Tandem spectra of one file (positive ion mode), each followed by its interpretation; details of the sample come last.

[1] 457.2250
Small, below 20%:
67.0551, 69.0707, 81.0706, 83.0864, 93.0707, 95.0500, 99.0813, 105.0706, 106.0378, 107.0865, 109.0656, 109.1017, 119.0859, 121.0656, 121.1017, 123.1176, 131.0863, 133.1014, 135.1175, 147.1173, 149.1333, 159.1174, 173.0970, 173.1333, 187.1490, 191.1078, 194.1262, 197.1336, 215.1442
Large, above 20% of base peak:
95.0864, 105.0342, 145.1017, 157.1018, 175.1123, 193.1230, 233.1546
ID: By mass alone: 157.1018 C12H13+, 109.1017 C8H13+, 107.0865 C8H11+, 95.0864 C7H11+, 81.0706 C6H9+. No formula scored well. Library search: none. tR 5.0 min.

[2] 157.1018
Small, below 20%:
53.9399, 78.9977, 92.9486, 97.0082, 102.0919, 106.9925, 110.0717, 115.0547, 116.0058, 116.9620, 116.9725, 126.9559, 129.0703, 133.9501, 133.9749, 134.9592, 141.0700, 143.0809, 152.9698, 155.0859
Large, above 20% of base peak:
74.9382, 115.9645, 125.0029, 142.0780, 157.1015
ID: By mass alone: 129.0703 C10H9+. No formula scored well. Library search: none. tR 5.0 min.

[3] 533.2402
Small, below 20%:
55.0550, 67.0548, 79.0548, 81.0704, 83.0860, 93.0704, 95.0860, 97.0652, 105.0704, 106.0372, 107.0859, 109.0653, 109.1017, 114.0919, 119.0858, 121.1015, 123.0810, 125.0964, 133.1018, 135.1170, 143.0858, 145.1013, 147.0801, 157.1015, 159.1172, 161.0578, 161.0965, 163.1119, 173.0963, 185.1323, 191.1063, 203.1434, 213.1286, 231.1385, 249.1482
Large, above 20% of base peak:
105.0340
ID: By mass alone: 119.0858 C9H11+, 107.0859 C8H11+, 95.0860 C7H11+, 81.0704 C6H9+, 67.0548 C5H7+. No formula scored well. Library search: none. tR 5.0 min.

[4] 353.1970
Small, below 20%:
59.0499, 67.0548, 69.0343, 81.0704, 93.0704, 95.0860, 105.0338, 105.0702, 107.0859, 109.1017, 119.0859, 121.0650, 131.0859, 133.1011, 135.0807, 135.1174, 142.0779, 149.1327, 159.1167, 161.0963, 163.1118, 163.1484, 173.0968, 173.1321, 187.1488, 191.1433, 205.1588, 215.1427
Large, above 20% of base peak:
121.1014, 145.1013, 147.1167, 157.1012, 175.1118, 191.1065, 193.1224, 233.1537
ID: By mass alone: 157.1012 C12H13+, 119.0859 C9H11+, 107.0859 C8H11+, 105.0702 C8H9+, 81.0704 C6H9+. No formula scored well. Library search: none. tR 5.0 min.

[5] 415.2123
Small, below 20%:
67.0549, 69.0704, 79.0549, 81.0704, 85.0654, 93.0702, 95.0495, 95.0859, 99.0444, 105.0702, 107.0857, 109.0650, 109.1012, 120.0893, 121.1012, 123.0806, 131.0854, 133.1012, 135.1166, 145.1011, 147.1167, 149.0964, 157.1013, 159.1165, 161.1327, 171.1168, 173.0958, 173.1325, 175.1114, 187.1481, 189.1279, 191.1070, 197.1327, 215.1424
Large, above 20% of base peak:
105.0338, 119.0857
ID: By mass alone: 119.0857 C9H11+, 107.0857 C8H11+, 105.0702 C8H9+, 95.0859 C7H11+, 81.0704 C6H9+. No formula scored well. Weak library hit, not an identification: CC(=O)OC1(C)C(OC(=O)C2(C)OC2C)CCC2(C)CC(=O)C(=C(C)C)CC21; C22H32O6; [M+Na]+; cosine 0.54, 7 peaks. tR 5.1 min.

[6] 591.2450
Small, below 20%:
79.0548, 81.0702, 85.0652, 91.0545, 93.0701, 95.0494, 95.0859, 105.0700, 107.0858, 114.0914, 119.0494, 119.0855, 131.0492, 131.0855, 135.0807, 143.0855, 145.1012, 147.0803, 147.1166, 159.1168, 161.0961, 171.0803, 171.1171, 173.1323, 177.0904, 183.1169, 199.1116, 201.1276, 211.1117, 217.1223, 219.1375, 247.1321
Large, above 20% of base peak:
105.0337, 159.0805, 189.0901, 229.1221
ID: By mass alone: 143.0855 C11H11+, 131.0855 C10H11+, 93.0701 C7H9+, 91.0545 C7H7+, 81.0702 C6H9+. No formula scored well. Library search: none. tR 5.1 min.

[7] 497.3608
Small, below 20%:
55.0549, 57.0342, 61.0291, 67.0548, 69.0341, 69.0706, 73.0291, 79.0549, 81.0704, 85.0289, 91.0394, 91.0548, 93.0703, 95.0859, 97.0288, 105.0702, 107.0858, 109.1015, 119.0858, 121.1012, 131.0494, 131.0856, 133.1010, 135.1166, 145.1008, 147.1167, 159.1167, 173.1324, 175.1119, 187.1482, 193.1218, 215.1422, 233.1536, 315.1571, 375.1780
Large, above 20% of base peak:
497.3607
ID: By mass alone: 95.0859 C7H11+, 93.0703 C7H9+, 85.0289 C4H5O2+, 81.0704 C6H9+, 67.0548 C5H7+. No formula scored well. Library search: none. tR 5.1 min.

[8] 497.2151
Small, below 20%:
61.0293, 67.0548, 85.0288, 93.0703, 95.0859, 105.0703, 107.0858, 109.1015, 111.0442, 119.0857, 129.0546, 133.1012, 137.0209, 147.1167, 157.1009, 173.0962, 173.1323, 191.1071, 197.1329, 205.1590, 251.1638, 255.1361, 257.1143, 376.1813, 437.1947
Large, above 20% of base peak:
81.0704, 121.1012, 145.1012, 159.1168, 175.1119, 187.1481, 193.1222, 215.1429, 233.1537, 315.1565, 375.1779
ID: By mass alone: 157.1009 C12H13+, 107.0858 C8H11+, 95.0859 C7H11+, 93.0703 C7H9+, 81.0704 C6H9+. No formula scored well. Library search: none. tR 5.1 min.

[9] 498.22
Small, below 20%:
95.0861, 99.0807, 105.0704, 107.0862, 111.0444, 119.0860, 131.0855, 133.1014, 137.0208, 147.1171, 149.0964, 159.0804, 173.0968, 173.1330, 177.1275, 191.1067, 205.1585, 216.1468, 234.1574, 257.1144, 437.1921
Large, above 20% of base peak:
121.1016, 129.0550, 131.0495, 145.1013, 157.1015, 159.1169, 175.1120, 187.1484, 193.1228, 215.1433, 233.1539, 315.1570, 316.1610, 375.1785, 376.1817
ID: By mass alone: 173.1330 C13H17+, 157.1015 C12H13+, 131.0855 C10H11+, 119.0860 C9H11+, 107.0862 C8H11+. No formula scored well. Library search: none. tR 5.1 min.

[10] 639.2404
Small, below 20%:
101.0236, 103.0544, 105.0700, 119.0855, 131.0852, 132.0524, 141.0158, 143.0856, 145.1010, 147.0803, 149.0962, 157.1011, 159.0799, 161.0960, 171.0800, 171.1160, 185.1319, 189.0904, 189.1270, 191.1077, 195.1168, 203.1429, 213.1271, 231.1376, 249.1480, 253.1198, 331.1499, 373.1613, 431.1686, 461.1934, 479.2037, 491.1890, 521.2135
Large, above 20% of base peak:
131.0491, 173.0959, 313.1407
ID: By mass alone: 103.0544 C8H7+, 101.0236 C4H5O3+. No formula scored well. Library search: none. tR 5.2 min.

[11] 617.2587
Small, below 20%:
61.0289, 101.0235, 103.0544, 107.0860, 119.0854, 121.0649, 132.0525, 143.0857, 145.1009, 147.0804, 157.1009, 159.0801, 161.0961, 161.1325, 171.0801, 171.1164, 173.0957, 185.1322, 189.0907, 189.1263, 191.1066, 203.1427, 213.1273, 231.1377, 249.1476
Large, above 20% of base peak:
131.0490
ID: By mass alone: 103.0544 C8H7+, 101.0235 C4H5O3+. No formula scored well. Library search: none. tR 5.2 min.

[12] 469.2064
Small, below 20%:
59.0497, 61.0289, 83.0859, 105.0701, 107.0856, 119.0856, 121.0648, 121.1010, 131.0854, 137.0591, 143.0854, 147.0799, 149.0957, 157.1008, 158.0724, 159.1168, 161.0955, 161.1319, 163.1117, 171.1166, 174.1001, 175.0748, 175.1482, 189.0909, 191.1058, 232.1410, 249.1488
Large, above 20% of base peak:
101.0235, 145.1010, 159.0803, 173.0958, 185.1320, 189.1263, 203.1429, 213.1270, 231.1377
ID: By mass alone: 171.1166 C13H15+, 157.1008 C12H13+, 107.0856 C8H11+, 101.0235 C4H5O3+, 61.0289 C2H5O2+. No formula scored well. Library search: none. tR 5.2 min.

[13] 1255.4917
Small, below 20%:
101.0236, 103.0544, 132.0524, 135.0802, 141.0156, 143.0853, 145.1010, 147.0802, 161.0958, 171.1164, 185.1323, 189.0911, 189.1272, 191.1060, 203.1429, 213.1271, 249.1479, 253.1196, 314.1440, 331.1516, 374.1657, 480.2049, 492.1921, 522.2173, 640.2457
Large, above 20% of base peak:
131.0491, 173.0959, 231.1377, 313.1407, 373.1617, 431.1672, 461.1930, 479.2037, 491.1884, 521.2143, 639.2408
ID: By mass alone: 103.0544 C8H7+, 101.0236 C4H5O3+. No formula scored well. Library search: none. tR 5.2 min.

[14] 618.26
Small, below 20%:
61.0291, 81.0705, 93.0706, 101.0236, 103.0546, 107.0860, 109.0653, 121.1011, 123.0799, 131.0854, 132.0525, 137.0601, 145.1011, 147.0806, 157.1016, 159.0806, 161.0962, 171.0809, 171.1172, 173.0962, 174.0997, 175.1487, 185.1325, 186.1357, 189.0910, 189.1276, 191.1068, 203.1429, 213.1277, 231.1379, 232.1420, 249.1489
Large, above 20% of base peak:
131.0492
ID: Ion formula probably C32H41O12+. The selected precursor is its M+1 isotope peak. tR 5.2 min.

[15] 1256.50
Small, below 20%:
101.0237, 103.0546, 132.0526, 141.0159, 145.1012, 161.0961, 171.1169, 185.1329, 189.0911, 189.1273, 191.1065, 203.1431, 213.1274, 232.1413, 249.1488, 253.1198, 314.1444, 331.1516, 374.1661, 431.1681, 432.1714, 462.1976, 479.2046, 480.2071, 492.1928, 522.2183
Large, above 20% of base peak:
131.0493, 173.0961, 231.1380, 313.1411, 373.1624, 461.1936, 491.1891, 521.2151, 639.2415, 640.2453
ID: By mass alone: 171.1169 C13H15+, 103.0546 C8H7+, 101.0237 C4H5O3+. No formula scored well. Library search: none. tR 5.2 min.

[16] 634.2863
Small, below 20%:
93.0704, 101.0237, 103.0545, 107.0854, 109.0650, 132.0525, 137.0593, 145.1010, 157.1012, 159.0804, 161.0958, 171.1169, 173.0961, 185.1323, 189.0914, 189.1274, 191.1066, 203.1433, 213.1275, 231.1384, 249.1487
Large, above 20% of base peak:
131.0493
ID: By mass alone: 103.0545 C8H7+, 101.0237 C4H5O3+. No formula scored well. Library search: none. tR 5.2 min.

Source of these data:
Organism: Euphorbiaceae
MS platform: Q-Exactive Plus
Preparation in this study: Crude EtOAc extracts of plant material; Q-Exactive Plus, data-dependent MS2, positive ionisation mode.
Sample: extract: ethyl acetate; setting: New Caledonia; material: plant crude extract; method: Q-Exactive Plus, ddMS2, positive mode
Data set: New Caledonian Euphorbiaceae part1
Tags: euphorbiaceae, new-caledonia
